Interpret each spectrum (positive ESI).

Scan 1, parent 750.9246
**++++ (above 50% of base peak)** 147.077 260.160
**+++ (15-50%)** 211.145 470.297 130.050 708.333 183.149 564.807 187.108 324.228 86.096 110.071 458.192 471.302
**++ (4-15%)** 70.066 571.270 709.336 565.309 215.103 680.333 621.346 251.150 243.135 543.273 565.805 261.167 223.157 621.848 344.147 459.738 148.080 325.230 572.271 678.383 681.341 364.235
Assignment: Low-mass fragments fit 147.077 C5H11N2O3+, 130.050 C5H8NO3+, 110.071 C5H8N3+, 86.096 C5H12N+, 70.066 C4H8N+. Commonly read as 110.071 (histidine immonium), 86.096 (leucine or isoleucine immonium), though other structures fit. Elutes at 5.0 min.

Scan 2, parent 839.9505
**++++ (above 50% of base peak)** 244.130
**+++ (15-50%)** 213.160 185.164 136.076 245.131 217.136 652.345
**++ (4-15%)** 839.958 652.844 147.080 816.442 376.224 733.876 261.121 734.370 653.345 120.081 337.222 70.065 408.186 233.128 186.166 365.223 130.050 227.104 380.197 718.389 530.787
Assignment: Low-mass fragments fit 136.076 C8H10NO+, 120.081 C8H10N+. Commonly read as 136.076 (tyrosine immonium), though other structures fit. Elutes at 4.5 min.

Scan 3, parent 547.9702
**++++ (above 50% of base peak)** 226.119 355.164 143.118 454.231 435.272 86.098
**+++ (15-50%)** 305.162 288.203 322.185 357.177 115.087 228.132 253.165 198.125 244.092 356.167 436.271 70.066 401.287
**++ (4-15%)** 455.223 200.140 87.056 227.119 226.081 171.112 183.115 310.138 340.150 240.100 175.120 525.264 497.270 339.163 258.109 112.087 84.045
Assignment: Low-mass fragments fit 143.118 C7H15N2O+, 115.087 C5H11N2O+, 112.087 C5H10N3+. Elutes at 4.9 min.

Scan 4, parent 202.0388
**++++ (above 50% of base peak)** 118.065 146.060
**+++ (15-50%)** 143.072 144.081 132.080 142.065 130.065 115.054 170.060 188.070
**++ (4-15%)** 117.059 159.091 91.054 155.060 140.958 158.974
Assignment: Unassigned. Elutes at 1.6 min.

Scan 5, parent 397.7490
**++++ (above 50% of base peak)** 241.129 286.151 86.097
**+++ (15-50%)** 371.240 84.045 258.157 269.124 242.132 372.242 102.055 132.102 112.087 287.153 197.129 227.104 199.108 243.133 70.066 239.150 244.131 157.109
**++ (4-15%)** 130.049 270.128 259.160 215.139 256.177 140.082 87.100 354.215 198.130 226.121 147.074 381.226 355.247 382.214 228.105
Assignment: Low-mass fragments fit 157.109 C6H13N4O+, 140.082 C6H10N3O+, 132.102 C6H14NO2+, 112.087 C5H10N3+, 102.055 C4H8NO2+, 86.097 C5H12N+, 84.045 C4H6NO+. Commonly read as 86.097 (leucine or isoleucine immonium), 84.045 (glutamate or glutamine fragment), though other structures fit. Elutes at 3.6 min.

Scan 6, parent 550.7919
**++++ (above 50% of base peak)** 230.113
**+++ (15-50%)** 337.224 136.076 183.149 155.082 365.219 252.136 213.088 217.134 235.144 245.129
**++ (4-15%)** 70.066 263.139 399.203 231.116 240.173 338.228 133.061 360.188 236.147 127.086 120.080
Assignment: Low-mass fragments fit 155.082 C7H11N2O2+, 136.076 C8H10NO+, 70.066 C4H8N+. Commonly read as 136.076 (tyrosine immonium), though other structures fit. Elutes at 4.5 min.

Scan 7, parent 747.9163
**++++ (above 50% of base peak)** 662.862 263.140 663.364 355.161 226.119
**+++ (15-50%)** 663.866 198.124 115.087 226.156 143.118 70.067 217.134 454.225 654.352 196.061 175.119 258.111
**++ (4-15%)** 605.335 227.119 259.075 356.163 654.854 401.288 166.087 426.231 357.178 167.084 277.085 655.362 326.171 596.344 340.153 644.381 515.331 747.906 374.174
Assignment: Low-mass fragments fit 166.087 C9H12NO2+, 143.118 C7H15N2O+, 115.087 C5H11N2O+. Elutes at 4.4 min.

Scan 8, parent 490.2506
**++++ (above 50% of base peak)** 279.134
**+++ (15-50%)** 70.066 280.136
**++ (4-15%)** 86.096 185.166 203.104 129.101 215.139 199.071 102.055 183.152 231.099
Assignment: Low-mass fragments fit 86.096 C5H12N+, 70.066 C4H8N+. Commonly read as 70.066 (proline immonium), though other structures fit. Elutes at 3.8 min.

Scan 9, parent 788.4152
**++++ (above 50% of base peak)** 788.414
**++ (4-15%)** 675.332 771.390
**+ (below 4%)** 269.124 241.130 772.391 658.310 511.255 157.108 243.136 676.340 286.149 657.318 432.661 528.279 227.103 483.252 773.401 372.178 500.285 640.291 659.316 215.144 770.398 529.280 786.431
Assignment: Ion formula probably C33H58N9O13+. Elutes at 3.6 min.
Assigned peaks: 157.108: C6H13N4O+; 227.103: C10H15N2O4+; 241.130: C10H17N4O3+; 243.136: C12H15N6+; 483.252: C16H35N8O9+; 511.255: C26H39O10+; 528.279: C22H38N7O8+; 640.291: C22H42N9O13+ (loss of C11H16); 675.332: C27H47N8O12+ (loss of C6H11NO); 676.340: C29H50N5O13+ (loss of C4H8N4); 771.390: C33H55N8O13+ (loss of NH3); 788.414: C33H58N9O13+ precursor

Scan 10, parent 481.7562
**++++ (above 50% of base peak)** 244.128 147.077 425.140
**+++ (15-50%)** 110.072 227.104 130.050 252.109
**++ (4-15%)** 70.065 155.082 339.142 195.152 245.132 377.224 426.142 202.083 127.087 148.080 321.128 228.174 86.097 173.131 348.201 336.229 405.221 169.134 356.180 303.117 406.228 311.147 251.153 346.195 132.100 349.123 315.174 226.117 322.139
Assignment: Low-mass fragments fit 169.134 C9H17N2O+, 155.082 C7H11N2O2+, 147.077 C5H11N2O3+, 130.050 C5H8NO3+, 127.087 C6H11N2O+, 110.072 C5H8N3+, 86.097 C5H12N+, 70.065 C4H8N+. Commonly read as 110.072 (histidine immonium), though other structures fit. Elutes at 3.4 min.

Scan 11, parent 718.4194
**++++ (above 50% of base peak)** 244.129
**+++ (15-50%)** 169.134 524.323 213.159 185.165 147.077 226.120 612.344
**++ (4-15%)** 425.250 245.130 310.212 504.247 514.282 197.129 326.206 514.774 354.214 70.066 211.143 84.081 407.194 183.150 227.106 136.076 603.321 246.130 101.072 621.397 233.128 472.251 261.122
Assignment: Low-mass fragments fit 169.134 C9H17N2O+, 84.081 C5H10N+, 70.066 C4H8N+. Elutes at 4.0 min.

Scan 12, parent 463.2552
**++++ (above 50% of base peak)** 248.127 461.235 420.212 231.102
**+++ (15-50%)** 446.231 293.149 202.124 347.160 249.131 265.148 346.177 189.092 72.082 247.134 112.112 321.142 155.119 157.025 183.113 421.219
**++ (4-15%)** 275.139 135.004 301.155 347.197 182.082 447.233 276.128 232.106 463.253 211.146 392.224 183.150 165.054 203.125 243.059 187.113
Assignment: Ion C23H35N4O6+, likely [M+H]+ of C23H34N4O6; structure open. Elutes at 3.9 min.
Assigned peaks: 72.082: C4H10N+; 112.112: C7H14N+; 135.004: C2H3N2O5+; 155.119: C8H15N2O+; 157.025: C5H5N2O4+; 165.054: C9H9O3+; 182.082: C9H12NO3+; 183.113: C9H15N2O2+; 183.150: C10H19N2O+; 189.092: C12H13O2+; 231.102: C14H15O3+; 247.134: C15H19O3+; 248.127: C12H16N4O2+•; 275.139: C15H19N2O3+ (loss of C8H16N2O3); 301.155: C17H21N2O3+ (loss of C6H14N2O3); 346.177: C18H24N3O4+ (loss of C5H11NO2); 347.160: C18H23N2O5+ (loss of C5H12N2O); 347.197: C19H27N2O4+ (loss of C4H8N2O2); 463.253: C23H35N4O6+ precursor

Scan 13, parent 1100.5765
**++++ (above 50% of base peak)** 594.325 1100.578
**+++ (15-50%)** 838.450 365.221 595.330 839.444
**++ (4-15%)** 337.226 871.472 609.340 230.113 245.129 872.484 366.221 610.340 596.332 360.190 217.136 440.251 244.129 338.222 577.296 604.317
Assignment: Composition C55H78N11O13+; not identified further. Likely class: Carboxylic acids and derivatives. Elutes at 4.5 min.
Assigned peaks: 230.113: C9H16N3O4+; 244.129: C10H18N3O4+; 245.129: C14H17N2O2+; 338.222: C21H28N3O+; 360.190: C15H22N9O2+; 365.221: C19H25N8+; 1100.578: C55H78N11O13+ precursor

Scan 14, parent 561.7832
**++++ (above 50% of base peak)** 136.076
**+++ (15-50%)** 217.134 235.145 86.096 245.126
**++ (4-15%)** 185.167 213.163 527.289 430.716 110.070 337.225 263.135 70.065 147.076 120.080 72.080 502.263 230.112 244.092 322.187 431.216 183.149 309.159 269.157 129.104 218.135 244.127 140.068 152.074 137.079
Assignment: Low-mass fragments fit 136.076 C8H10NO+, 70.065 C4H8N+. Commonly read as 136.076 (tyrosine immonium), though other structures fit. Elutes at 4.5 min.

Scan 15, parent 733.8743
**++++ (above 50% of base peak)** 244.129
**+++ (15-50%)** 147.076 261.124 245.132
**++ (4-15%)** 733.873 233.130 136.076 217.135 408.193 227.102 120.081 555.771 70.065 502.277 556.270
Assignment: Low-mass fragments fit 147.076 C5H11N2O3+, 136.076 C8H10NO+, 120.081 C8H10N+, 70.065 C4H8N+. Elutes at 4.2 min.

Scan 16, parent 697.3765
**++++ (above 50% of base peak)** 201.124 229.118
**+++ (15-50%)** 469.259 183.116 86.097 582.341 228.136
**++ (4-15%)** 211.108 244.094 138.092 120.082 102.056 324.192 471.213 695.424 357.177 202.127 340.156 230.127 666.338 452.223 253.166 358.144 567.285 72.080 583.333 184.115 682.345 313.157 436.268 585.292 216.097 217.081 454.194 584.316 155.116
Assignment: Low-mass fragments fit 86.097 C5H12N+, 72.080 C4H10N+. Commonly read as 86.097 (leucine or isoleucine immonium), though other structures fit. Elutes at 5.0 min.

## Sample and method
Source given for the study: food metagenome
Instrument: maXis
Preparation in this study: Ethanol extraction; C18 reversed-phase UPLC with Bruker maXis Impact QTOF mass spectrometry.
Extract: ethanol
Material: food
Method: C18 RP-UPLC, Bruker maXis Impact QTOF
Study: ONR - Human Diet - QTOF
MassIVE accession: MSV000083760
